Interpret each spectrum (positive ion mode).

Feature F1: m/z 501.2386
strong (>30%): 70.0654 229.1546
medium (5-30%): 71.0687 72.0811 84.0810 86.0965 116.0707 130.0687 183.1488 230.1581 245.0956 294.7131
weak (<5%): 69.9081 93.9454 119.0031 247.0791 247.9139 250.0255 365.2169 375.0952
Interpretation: Low-mass fragments fit 116.0707 C5H10NO2+, 86.0965 C5H12N+, 84.0810 C5H10N+, 72.0811 C4H10N+, 70.0654 C4H8N+. Often a marker: 86.0965 (leucine or isoleucine immonium), 70.0654 (proline immonium); isomers are possible. It comes off at 4.3 min.

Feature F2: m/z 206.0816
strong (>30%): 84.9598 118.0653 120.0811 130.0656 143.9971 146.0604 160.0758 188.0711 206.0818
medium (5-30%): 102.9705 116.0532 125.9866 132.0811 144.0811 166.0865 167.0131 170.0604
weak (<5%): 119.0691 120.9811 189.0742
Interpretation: Ion formula C11H12NO3+; adduct and structure open. Likely class: Indoles and derivatives. Estimated probability 1.00. It comes off at 4.3 min.
Annotated peaks: 118.0653 C8H8N+ (loss of C3H4O3); 120.0811 C8H10N+ (loss of C3H2O3); 130.0656 C9H8N+ (loss of C2H4O3); 132.0811 C9H10N+ (loss of C2H2O3); 144.0811 C10H10N+ (loss of CH2O3); 146.0604 C9H8NO+ (loss of C2H4O2); 160.0758 C10H10NO+ (loss of CH2O2); 170.0604 C11H8NO+ (loss of 2 H2O); 188.0711 C11H10NO2+ (loss of H2O); 206.0818 C11H12NO3+ precursor

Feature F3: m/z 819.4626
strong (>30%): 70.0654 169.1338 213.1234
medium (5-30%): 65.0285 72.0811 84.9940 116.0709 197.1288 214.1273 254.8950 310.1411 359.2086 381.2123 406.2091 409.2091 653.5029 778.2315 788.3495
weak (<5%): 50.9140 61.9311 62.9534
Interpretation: Low-mass fragments fit 169.1338 C9H17N2O+, 116.0709 C5H10NO2+, 72.0811 C4H10N+, 70.0654 C4H8N+. Often a marker: 70.0654 (proline immonium); isomers are possible. It comes off at 4.4 min.

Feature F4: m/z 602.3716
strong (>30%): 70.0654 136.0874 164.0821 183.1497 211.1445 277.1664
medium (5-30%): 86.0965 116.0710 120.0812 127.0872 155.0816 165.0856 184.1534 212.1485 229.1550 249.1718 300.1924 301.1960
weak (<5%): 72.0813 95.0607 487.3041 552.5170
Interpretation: Low-mass fragments fit 155.0816 C7H11N2O2+, 127.0872 C6H11N2O+, 120.0812 C8H10N+, 116.0710 C5H10NO2+, 86.0965 C5H12N+, 70.0654 C4H8N+. Often a marker: 86.0965 (leucine or isoleucine immonium), 70.0654 (proline immonium); isomers are possible. It comes off at 4.5 min.

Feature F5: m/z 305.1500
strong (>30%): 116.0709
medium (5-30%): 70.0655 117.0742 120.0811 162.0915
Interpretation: Likely CC(=O)NC(Cc1ccccc1)C(=O)N1CCCC1C(=O)O or a close isomer (C16H20N2O4, [M+H]+). Estimated probability 0.75. It comes off at 4.5 min.
Ranked candidates for C16H20N2O4 [M+H]+: CC(=O)NC(Cc1ccccc1)C(=O)N1CCCC1C(=O)O (0.75); other (0.25)
Annotated peaks: 70.0655 C4H8N+; 116.0709 C5H10NO2+; 120.0811 C8H10N+; 162.0915 C10H12NO+

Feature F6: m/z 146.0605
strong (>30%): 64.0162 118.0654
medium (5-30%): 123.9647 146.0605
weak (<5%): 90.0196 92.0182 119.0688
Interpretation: Ion formula C9H8NO+; adduct and structure open. A better scan would help confirm this. Much of the strong signal is not assigned to this ion. It comes off at 4.6 min.

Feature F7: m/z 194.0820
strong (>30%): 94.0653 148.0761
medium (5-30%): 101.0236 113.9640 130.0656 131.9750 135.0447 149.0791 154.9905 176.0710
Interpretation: [M+H]+ of C10H11NO3; best candidate, uncertain: 4-Anilino-4-oxobutanoic acid, O=C(O)CCC(=O)Nc1ccccc1. Estimated probability 0.54. It comes off at 4.7 min.
Ranked candidates for C10H11NO3 [M+H]+: 4-Anilino-4-oxobutanoic acid, O=C(O)CCC(=O)Nc1ccccc1 (0.54); other (0.46)
Annotated peaks: 94.0653 C6H8N+; 101.0236 C4H5O3+ (loss of C6H7N); 130.0656 C9H8N+ (loss of CH2O2 + H2O); 135.0447 C8H7O2+ (loss of C2H5NO); 148.0761 C9H10NO+ (loss of CH2O2); 176.0710 C10H10NO2+ (loss of H2O)

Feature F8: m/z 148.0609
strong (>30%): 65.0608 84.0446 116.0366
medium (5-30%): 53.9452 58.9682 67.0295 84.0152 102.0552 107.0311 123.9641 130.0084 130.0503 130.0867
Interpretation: Ion formula C5H10NO4+; adduct and structure open. A better scan would help confirm this. Estimated probability 0.98. It comes off at 4.8 min.
Annotated peaks: 84.0446 C4H6NO+ (loss of CH2O2 + H2O); 102.0552 C4H8NO2+ (loss of CH2O2); 130.0503 C5H8NO3+ (loss of H2O)

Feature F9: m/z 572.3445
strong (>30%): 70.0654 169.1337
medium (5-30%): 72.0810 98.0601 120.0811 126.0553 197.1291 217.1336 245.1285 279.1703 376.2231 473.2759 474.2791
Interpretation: [M+H]+ of C30H45N5O6; a weak lead is CC(C)CC(NC(=O)C(Cc1ccccc1)NC(=O)C1CCCN1C(=O)C1CCCN1C(=O)C(N)C(C)C)C(=O)O or something close to it. Likely class: Polypeptides. Estimated probability 0.62. It comes off at 4.9 min.
Ranked candidates for C30H45N5O6 [M+H]+: CC(C)CC(NC(=O)C(Cc1ccccc1)NC(=O)C1CCCN1C(=O)C1CCCN1C(=O)C(N)C(C)C)C(=O)O (0.62); other (0.38)
Annotated peaks: 70.0654 C4H8N+; 72.0810 C4H10N+; 98.0601 C5H8NO+; 120.0811 C8H10N+; 126.0553 C6H8NO2+; 169.1337 C9H17N2O+; 197.1291 C10H17N2O2+; 217.1336 C13H17N2O+; 245.1285 C14H17N2O2+; 279.1703 C15H23N2O3+; 376.2231 C20H30N3O4+; 473.2759 C25H37N4O5+ (loss of C5H9NO)

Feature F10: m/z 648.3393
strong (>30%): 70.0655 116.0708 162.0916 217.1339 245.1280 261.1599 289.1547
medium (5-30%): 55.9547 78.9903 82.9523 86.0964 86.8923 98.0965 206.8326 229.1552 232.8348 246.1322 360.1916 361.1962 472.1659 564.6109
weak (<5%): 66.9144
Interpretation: Ion C35H46N5O7+, likely [M+H]+ of C35H45N5O7; structure open. Estimated probability 0.77. It comes off at 5.1 min.
Annotated peaks: 70.0655 C4H8N+; 86.0964 C5H12N+; 98.0965 C6H12N+; 116.0708 C5H10NO2+; 162.0916 C10H12NO+; 217.1339 C13H17N2O+; 229.1552 C11H21N2O3+; 245.1280 C14H17N2O2+; 261.1599 C15H21N2O2+; 289.1547 C16H21N2O3+; 360.1916 C19H26N3O4+

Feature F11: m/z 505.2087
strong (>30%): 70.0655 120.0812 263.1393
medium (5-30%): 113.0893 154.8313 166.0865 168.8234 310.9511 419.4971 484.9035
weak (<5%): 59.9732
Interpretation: Low-mass fragments fit 120.0812 C8H10N+, 70.0655 C4H8N+. Often a marker: 120.0812 (phenylalanine immonium), 70.0655 (proline immonium); isomers are possible. It comes off at 5.1 min.

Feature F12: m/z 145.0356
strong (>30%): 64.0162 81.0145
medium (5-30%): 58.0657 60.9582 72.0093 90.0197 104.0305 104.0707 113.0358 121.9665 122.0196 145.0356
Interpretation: Unknown. It comes off at 5.1 min.

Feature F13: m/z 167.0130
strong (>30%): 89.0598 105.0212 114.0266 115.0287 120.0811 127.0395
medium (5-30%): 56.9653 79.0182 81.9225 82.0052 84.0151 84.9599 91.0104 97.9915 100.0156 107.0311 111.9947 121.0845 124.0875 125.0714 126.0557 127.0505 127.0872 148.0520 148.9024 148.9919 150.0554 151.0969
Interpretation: No confident match or formula. It comes off at 5.1 min.

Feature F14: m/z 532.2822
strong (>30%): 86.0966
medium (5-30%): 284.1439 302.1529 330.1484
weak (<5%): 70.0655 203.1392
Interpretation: Low-mass fragments fit 86.0966 C5H12N+. Often a marker: 86.0966 (leucine or isoleucine immonium); isomers are possible. Ranked ion formulas (unconfirmed): C31H38N3O5+ 0.22. It comes off at 5.1 min.

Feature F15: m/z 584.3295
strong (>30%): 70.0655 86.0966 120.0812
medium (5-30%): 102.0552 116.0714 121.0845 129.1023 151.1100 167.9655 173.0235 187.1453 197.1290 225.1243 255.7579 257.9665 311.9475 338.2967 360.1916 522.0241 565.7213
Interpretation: Low-mass fragments fit 129.1023 C6H13N2O+, 120.0812 C8H10N+, 116.0714 C5H10NO2+, 102.0552 C4H8NO2+, 86.0966 C5H12N+, 70.0655 C4H8N+. Often a marker: 120.0812 (phenylalanine immonium), 86.0966 (leucine or isoleucine immonium), 70.0655 (proline immonium); isomers are possible. It comes off at 5.2 min.

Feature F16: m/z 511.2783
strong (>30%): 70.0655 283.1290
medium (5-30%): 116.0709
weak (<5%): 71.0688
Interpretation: Low-mass fragments fit 116.0709 C5H10NO2+, 70.0655 C4H8N+. Often a marker: 70.0655 (proline immonium); isomers are possible. It comes off at 5.2 min.

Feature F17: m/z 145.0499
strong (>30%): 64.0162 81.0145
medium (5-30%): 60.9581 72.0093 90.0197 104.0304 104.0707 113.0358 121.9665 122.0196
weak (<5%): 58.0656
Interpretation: Ion formula C6H9O4+; adduct and structure open. Much of the strong signal is not assigned to this ion. It comes off at 5.4 min.

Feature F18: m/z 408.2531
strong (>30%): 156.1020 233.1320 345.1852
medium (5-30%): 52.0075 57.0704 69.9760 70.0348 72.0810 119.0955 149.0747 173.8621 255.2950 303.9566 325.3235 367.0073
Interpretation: Low-mass fragments fit 156.1020 C8H14NO2+, 72.0810 C4H10N+, 57.0704 C4H9+. Ranked ion formulas (unconfirmed): C26H34NO3+ 0.42. It comes off at 5.4 min.

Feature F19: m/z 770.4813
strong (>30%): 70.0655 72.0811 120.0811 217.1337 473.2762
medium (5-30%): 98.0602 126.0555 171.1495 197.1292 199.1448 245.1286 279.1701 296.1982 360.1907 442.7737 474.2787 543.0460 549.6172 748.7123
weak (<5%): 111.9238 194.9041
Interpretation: Ion C40H64N7O8+, likely [M+H]+ of C40H63N7O8; structure open. Likely class: Polypeptides. Estimated probability 0.84. It comes off at 5.5 min.
Ranked candidates for C40H63N7O8 [M+H]+: CC(C)CC(NC(=O)C(Cc1ccccc1)NC(=O)C1CCCN1C(=O)C1CCCN1C(=O)C(NC(=O)C(NC(=O)C(N)C(C)C)C(C)C)C(C)C)C(=O)O (in silico) (0.13); CCC(C)C(NC(=O)C(Cc1ccccc1)NC(=O)C1CCCN1C(=O)C1CCCN1C(=O)C(NC(=O)C(NC(=O)C(N)C(C)C)C(C)C)C(C)C)C(=O)O (in silico) (0.03); other (0.84)
Annotated peaks: 70.0655 C4H8N+; 72.0811 C4H10N+; 98.0602 C5H8NO+; 120.0811 C8H10N+; 126.0555 C6H8NO2+; 171.1495 C9H19N2O+; 197.1292 C10H17N2O2+; 199.1448 C10H19N2O2+; 217.1337 C13H17N2O+; 245.1286 C14H17N2O2+; 279.1701 C15H23N2O3+; 296.1982 C15H26N3O3+; 473.2762 C25H37N4O5+

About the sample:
Species: Staphylococcus aureus
Acquired on: Q Exactive
Study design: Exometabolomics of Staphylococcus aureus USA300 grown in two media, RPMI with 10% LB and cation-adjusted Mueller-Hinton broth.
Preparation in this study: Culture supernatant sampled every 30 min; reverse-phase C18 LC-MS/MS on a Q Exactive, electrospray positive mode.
This injection: material: culture supernatant; strain: USA300; time: 190 min; method: C18 reverse phase, positive ESI, Q Exactive; medium: RPMI + 10% LB
Data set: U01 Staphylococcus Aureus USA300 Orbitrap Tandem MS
